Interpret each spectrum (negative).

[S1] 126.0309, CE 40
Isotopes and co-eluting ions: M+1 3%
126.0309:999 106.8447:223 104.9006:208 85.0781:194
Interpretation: Best ion formula, uncertain: C4H4N3O2-. Retention 116 s.

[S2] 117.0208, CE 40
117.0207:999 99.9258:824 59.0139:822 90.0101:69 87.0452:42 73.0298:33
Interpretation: Reads as inorganic or metal-containing ion. This scan alone may not settle the call. The spectrum may be mixed. Retention 118 s.

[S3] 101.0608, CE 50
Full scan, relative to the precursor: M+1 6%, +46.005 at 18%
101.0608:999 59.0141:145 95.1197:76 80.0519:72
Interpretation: Ion C5H9O2-, likely [M-H]- of C5H10O2; structure open. Retention 111 s.

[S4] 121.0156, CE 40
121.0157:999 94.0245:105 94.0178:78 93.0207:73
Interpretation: Best ion formula, uncertain: C4HN4O-. The spectrum may be mixed. Retention 117 s.

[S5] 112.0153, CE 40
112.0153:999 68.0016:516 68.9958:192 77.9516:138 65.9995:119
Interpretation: Ion C3H2N3O2-, likely [M-H]- of C3H3N3O2; structure open. The spectrum may be mixed. Retention 110 s.
Candidates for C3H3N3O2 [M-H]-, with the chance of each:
- Nitroimidazole, O=[N+]([O-])c1ncc[nH]1 34%
- 5-nitro-1H-imidazole, O=[N+]([O-])c1cnc[nH]1 4%
- 2H-1,2,4-triazine-3,5-dione, O=c1cn[nH]c(=O)[nH]1 3%
- something else 59%
Peak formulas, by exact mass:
- m/z 112.0153 C3H2N3O2- precursor
- m/z 68.0016 C2N2O-•

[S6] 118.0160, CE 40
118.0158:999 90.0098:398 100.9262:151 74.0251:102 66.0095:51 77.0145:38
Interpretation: Low-mass fragments fit 74.0251 C2H4NO2-. Possible markers: 74.0251 (glycinate). The spectrum may be mixed. Retention 113 s.

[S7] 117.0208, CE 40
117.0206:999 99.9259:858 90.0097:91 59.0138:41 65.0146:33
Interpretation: Reads as inorganic or metal-containing ion. This scan alone may not settle the call. The spectrum may be mixed. Retention 112 s.

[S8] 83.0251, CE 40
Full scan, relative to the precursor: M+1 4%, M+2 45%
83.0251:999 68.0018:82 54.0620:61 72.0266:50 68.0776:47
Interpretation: Ion C3H3N2O-, likely [M-H]- of C3H4N2O; structure open. Retention 118 s.

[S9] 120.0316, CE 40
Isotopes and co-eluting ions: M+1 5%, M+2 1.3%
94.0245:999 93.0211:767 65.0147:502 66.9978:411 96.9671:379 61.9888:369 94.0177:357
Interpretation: Best ion formula, uncertain: C4H2N5-. Much of the strong signal is not assigned to this ion. Retention 113 s.

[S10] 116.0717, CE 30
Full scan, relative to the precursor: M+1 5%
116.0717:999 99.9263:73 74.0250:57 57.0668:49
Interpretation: Ion C5H10NO2-, likely [M-H]- of C5H11NO2; structure open. Retention 115 s.

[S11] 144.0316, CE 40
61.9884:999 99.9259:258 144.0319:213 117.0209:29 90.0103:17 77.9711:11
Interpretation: Best ion formula, uncertain: C6H2N5-. Much of the strong signal is not assigned to this ion. The spectrum may be mixed. Retention 114 s.

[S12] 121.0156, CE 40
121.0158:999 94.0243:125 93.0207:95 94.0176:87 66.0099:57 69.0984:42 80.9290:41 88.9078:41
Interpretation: Best ion formula, uncertain: C4HN4O-. The spectrum may be mixed. Retention 112 s.

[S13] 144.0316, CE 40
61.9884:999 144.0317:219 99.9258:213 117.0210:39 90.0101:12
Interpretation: Best ion formula, uncertain: C6H2N5-. Much of the strong signal is not assigned to this ion. The spectrum may be mixed. Retention 108 s.

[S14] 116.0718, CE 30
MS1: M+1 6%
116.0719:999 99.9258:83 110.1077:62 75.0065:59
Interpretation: Best ion formula, uncertain: C5H10NO2-. Retention 110 s.

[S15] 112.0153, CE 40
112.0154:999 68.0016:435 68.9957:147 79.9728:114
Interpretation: Ion C3H2N3O2-, likely [M-H]- of C3H3N3O2; structure open. The spectrum may be mixed. Retention 117 s.
Candidates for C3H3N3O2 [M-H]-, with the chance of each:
- Nitroimidazole, O=[N+]([O-])c1ncc[nH]1 34%
- something else 66%
Peak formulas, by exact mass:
- m/z 112.0154 C3H2N3O2- precursor
- m/z 68.0016 C2N2O-•

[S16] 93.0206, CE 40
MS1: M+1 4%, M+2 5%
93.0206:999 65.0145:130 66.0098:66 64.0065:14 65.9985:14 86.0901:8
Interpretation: Ion C3HN4-, likely [M-H]- of C3H2N4; structure open. Retention 111 s.

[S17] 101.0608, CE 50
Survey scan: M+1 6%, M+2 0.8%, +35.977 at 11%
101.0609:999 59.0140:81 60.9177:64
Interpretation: Ion C5H9O2-, likely [M-H]- of C5H10O2; structure open. This scan alone may not settle the call. Retention 117 s.
Peak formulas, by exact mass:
- m/z 101.0609 C5H9O2- precursor
- m/z 59.0140 C2H3O2- loss of C3H6

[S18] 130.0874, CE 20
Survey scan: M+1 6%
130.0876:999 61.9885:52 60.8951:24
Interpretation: Composition C6H12NO2-; not identified further. This scan alone may not settle the call. Retention 114 s.

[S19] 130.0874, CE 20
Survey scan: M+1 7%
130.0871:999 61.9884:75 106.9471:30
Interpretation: Composition C6H12NO2-; not identified further. This scan alone may not settle the call. Retention 109 s.

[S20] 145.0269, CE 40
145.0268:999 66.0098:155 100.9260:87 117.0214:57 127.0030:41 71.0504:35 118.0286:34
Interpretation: Best ion formula, uncertain: C5HN6-. The spectrum may be mixed. Retention 113 s.

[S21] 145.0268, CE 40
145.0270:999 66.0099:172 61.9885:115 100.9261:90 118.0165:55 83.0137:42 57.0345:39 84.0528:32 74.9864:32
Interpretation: Best ion formula, uncertain: C5HN6-. The call may need more than this one scan. The spectrum may be mixed. Retention 107 s.

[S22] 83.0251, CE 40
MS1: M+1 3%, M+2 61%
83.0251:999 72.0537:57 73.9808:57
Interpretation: Composition C3H3N2O-; not identified further. This scan alone may not settle the call. Retention 106 s.

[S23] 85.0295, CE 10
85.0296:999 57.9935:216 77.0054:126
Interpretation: Composition C4H5O2-; not identified further. Possibly formed in the source. The spectrum may be mixed. Retention 111 s.

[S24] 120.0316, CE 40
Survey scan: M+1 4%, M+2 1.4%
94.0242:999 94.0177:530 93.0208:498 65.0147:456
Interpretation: Ion C4H2N5-, likely [M-H]- of C4H3N5; structure open. Much of the strong signal is not assigned to this ion. Retention 107 s.

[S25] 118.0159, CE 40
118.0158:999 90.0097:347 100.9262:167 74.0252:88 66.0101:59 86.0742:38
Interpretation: Low-mass fragments fit 74.0252 C2H4NO2-. Possible markers: 74.0252 (glycinate). The spectrum may be mixed. Retention 107 s.

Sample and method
MS platform: Thermo Orbitrap Exploris 120
Run type: pooled QC
Sample: chromatography: HILIC; Atlantis Premier BEH Z-HILIC Column (2.1 × 100 mm, 1.7 μm); material: Tumor cells
Project: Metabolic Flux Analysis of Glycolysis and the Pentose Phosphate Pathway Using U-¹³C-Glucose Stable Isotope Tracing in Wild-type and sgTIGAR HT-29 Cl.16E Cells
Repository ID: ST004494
